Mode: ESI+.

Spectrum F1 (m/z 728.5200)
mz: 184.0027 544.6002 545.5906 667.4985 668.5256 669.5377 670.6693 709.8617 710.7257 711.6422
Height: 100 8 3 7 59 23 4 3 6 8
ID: Tentatively the lipid PC 32:3 (C40H74NO8P, [M+H]+). Confidence 0.50. Eluted at 2966 s.

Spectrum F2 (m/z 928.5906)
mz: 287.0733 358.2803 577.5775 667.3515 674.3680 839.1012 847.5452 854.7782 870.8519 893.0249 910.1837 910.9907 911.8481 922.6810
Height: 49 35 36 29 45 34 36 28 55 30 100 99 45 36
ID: Ion formula probably C49H87NO13P+. Much of the strong signal is not assigned to this ion. Eluted at 2972 s.

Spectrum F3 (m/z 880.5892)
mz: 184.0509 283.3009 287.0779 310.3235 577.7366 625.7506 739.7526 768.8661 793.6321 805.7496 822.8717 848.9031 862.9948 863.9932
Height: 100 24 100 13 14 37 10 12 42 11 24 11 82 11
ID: Ion formula probably C45H87NO13P+. Another ion of the same compound would help confirm this. Eluted at 2973 s.

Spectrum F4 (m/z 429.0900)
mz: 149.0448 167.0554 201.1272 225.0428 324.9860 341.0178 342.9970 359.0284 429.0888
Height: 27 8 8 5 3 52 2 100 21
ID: Likely siloxane background ion. Confidence 0.95. Eluted at 2980 s.

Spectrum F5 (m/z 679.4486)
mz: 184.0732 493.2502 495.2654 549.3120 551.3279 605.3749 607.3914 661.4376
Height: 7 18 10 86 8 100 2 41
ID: Formula candidates: C42H64O5P+ (100% of fragment height). Losses from the precursor: H2O to 661.4376. Eluted at 2986 s.

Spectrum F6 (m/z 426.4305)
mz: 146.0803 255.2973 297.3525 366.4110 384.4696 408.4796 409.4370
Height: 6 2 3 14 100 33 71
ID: The ion is C27H56NO2+. This scan alone may not settle the call. Much of the strong signal is not assigned to this ion. Eluted at 2994 s.

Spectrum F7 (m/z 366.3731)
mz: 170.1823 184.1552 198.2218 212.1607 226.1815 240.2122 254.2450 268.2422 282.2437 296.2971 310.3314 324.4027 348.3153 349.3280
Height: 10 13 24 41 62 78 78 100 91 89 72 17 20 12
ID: Ion formula probably C24H48NO+. Much of the strong signal is not assigned to this ion. Eluted at 2995 s.

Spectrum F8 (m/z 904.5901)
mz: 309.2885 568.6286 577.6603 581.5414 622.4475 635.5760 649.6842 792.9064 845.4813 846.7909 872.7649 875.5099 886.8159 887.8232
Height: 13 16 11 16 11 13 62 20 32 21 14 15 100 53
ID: Ion formula probably C47H87NO13P+. Much of the strong signal is not assigned to this ion. Eluted at 3003 s.

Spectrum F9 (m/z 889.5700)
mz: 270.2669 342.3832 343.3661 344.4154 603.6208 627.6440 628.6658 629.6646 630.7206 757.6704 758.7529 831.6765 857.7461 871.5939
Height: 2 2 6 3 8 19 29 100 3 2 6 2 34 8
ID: Ion formula probably C47H84O13P+. The selected precursor is its M+2 isotope peak. Eluted at 3016 s.

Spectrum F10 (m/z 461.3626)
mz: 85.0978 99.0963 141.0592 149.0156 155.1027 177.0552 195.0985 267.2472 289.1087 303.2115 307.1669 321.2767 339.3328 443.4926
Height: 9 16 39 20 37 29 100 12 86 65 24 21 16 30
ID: The ion is C29H49O4+. This scan alone may not settle the call. Much of the strong signal is not assigned to this ion. Eluted at 3025 s.

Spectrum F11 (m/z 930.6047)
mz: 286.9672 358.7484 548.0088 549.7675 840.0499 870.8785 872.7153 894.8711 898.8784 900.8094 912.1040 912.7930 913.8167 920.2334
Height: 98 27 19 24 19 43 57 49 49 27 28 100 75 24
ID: Ion formula probably C49H89NO13P+. Another ion of the same compound would help confirm this. Much of the strong signal is not assigned to this ion. Eluted at 3034 s.

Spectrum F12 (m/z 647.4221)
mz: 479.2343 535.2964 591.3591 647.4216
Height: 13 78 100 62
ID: Formula candidates: C30H63O14+ (96% of fragment height). Losses from the precursor: C4H8 to 591.3591. Eluted at 3043 s.

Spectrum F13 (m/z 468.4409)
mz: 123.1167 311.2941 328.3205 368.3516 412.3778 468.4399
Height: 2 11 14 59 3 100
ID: Tentatively CCCCCCCCCCCCCCCCCC(=O)OCCN1C(C)(C)CC(O)CC1(C)C or a related isomer (C29H57NO3, [M+H]+). Confidence 0.60. Eluted at 3059 s.
Structure candidates for C29H57NO3 [M+H]+, most likely first: CCCCCCCCCCCCCCCCCC(=O)OCCN1C(C)(C)CC(O)CC1(C)C (60%); something else (40%)
Annotated peaks: 311.2941 C20H39O2+ (loss of C9H19NO); 328.3205 C20H42NO2+ (loss of C9H16O); 368.3516 C23H46NO2+ (loss of C6H12O); 412.3778 C25H50NO3+ (loss of C4H8); 468.4399 C29H58NO3+ precursor

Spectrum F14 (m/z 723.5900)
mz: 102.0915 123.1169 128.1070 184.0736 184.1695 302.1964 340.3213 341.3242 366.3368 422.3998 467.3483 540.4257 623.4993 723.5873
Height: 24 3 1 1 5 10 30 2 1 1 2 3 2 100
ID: Ion C42H79N2O7+, likely [M+H]+ of C42H78N2O7; structure open. Confidence 0.75. Eluted at 3062 s.
Structure candidates for C42H78N2O7 [M+H]+, most likely first: CCCCCCCCCCCCCCCC(=O)OCCN1C(C)(C)CC(OC(=O)CCC(=O)OC2CC(C)(C)N(CCO)C(C)(C)C2)CC1(C)C (in silico) (19%); something else (81%)
Annotated peaks: 102.0915 C5H12NO+; 123.1169 C9H15+; 128.1070 C7H14NO+; 184.1695 C11H22NO+; 302.1964 C15H28NO5+; 340.3213 C21H42NO2+; 366.3368 C23H44NO2+; 422.3998 C27H52NO2+; 467.3483 C26H47N2O5+; 540.4257 C31H58NO6+ (loss of C11H21NO); 723.5873 C42H79N2O7+ precursor

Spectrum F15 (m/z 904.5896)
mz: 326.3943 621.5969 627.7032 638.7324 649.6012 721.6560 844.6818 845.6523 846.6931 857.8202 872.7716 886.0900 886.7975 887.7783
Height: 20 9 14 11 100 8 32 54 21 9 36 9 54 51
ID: Tentatively the lipid PI 38:4 (C47H83O13P, [M+NH4]+). Much of the strong signal is not assigned to this ion. Eluted at 3069 s.

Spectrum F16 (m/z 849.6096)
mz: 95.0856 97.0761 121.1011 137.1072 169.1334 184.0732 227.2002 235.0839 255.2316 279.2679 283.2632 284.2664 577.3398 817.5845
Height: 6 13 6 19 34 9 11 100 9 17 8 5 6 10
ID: Losses from the precursor: CH4O to 817.5845. Small ions: 137.1072 C8H13N2+, 121.1011 C9H13+, 97.0761 C5H9N2+, 95.0856 C7H11+. Eluted at 3070 s.

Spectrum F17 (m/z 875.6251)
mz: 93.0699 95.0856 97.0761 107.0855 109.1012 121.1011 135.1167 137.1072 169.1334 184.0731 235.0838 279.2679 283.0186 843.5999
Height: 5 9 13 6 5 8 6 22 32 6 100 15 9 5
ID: Small ions: 137.1072 C8H13N2+, 135.1167 C10H15+, 121.1011 C9H13+, 109.1012 C8H13+, 107.0855 C8H11+, 97.0761 C5H9N2+, 95.0856 C7H11+, 93.0699 C7H9+. Eluted at 3083 s.

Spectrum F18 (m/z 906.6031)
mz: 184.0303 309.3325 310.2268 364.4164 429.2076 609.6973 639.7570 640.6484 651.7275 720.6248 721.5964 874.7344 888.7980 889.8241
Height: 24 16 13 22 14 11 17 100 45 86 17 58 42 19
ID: Ion formula probably C47H89NO13P+. Another ion of the same compound would help confirm this. Eluted at 3088 s.

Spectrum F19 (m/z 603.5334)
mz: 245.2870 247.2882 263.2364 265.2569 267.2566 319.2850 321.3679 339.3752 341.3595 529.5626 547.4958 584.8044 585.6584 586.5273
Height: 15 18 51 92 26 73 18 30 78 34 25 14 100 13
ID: Ion formula probably C39H71O4+. Eluted at 3089 s.

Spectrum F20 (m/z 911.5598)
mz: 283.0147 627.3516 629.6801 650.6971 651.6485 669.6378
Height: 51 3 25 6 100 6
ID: Tentatively the lipid PI 38:3 (C47H85O13P, [M+Na]+). Confidence 0.52. Eluted at 3091 s.

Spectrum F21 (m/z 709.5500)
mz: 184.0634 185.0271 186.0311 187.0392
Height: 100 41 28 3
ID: Tentatively the lipid PE 32:0 (C37H74NO8P, [M+NH4]+). Confidence 0.53. Eluted at 3091 s.
Annotated peaks: 186.0311 C7H9NO3P+

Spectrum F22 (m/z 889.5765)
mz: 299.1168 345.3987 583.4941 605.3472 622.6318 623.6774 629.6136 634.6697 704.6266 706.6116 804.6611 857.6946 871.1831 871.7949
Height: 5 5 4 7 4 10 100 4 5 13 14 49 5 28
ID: Likely the lipid PI 38:3 (C47H85O13P, [M+H]+). This scan alone may not settle the call. Confidence 0.83. Eluted at 3093 s.
Annotated peaks: 583.4941 C35H67O6+; 605.3472 C30H54O10P+; 706.6116 C44H82O6+•

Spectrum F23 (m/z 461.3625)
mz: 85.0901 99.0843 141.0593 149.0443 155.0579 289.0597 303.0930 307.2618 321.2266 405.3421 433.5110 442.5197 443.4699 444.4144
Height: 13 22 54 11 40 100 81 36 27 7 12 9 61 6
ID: The ion is C29H49O4+. This scan alone may not settle the call. Much of the strong signal is not assigned to this ion. Eluted at 3107 s.

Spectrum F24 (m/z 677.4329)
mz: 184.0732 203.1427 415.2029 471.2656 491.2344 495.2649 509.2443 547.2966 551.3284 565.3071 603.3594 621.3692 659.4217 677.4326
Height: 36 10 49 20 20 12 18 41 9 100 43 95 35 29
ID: Formula candidates: C42H62O5P+ (98% of fragment height). Losses from the precursor: H2O to 659.4217, C4H8 to 621.3692. Eluted at 3117 s.

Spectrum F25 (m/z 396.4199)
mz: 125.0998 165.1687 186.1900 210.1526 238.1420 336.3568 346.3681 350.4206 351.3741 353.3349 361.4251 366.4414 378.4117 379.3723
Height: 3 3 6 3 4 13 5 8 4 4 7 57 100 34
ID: Ion formula probably C26H54NO+. Much of the strong signal is not assigned to this ion. Eluted at 3122 s.

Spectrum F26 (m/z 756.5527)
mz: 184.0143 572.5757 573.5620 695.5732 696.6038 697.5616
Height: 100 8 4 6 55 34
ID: Ion formula probably C42H79NO8P+. This scan alone may not settle the call. Confidence 0.69. Eluted at 3135 s.
Annotated peaks: 572.5757 C39H74NO+ (loss of C3H5O7P); 573.5620 C39H73O2+ (loss of C3H6NO6P)

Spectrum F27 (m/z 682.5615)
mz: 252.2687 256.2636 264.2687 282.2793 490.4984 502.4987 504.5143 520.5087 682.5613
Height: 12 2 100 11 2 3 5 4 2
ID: Tentatively the lipid HexCer 34:1;O2 (C40H77NO8, [M+H-H2O]+). Confidence 0.50. Eluted at 3140 s.
Annotated peaks: 252.2687 C17H34N+; 264.2687 C18H34N+; 282.2793 C18H36NO+; 504.5143 C34H66NO+ (loss of C6H10O6); 520.5087 C34H66NO2+ (loss of C6H10O5); 682.5613 C40H76NO7+ precursor

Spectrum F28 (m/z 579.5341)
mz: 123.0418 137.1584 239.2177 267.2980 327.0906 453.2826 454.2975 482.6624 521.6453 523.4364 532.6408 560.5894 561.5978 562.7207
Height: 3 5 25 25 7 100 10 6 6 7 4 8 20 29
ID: The ion is C37H71O4+. This scan alone may not settle the call. Eluted at 3144 s.

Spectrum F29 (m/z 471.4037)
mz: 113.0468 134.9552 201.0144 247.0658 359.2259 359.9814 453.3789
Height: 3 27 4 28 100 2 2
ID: Ion formula probably C28H55O5+. This scan alone may not settle the call. Much of the strong signal is not assigned to this ion. Eluted at 3164 s.

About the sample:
Sample origin: Homo sapiens
MS platform: LTQ Orbitrap Velos
Study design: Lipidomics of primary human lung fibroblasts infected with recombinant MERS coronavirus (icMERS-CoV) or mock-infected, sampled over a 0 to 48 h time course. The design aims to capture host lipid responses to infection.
Treatment: mock infection (control)
Material: primary lung fibroblasts
Method: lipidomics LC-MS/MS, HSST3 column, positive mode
Time: 36 h
Study: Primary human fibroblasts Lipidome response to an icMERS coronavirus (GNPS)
